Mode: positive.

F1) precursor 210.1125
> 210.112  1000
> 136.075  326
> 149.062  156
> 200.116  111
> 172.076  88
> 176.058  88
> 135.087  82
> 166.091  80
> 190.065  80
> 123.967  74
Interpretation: Tentative composition C11H16NO3+. tR 1.6 min.

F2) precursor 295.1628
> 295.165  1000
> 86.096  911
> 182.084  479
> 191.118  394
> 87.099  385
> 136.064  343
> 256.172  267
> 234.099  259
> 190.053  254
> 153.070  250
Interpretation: By mass alone: 86.096 C5H12N+. Commonly read as 86.096 (leucine or isoleucine immonium), though other structures fit. No formula scored well. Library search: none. tR 1.6 min.

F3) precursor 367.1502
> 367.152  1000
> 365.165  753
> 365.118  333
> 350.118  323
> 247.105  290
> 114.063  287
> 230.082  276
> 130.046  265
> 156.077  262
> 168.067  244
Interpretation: No formula scored well. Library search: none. tR 1.6 min.

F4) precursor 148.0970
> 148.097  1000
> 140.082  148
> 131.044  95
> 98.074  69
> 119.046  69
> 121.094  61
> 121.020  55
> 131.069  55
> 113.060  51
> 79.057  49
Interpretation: Neutral losses: H2O + NH3 to 113.060. No formula scored well. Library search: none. tR 1.6 min.

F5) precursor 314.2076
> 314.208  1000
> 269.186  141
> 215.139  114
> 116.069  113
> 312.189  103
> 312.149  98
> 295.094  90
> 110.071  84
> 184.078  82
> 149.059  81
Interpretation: Tentative composition C15H28N3O4+. A better scan would help confirm this. tR 1.6 min.

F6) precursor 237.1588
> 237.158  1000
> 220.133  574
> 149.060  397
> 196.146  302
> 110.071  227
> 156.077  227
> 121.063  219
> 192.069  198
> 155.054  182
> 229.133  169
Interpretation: Ion formula C13H21N2O2+; adduct and structure open. A better scan would help confirm this. tR 1.6 min.

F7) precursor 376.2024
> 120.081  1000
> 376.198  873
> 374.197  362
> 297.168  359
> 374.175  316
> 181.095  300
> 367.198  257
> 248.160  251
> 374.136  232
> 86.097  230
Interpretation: By mass alone: 86.097 C5H12N+. Commonly read as 86.097 (leucine or isoleucine immonium), though other structures fit. No formula scored well. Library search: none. tR 1.6 min.

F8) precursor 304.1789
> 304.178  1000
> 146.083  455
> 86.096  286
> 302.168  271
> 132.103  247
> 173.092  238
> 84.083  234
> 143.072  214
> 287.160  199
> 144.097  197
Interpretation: By mass alone: 86.096 C5H12N+. Commonly read as 86.096 (leucine or isoleucine immonium), though other structures fit. No formula scored well. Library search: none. tR 1.6 min.

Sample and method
Organism: Mus musculus
MS platform: Bruker impact HD (Q-TOF)
This injection: material: feces; time: embryonic day 17.5
Title: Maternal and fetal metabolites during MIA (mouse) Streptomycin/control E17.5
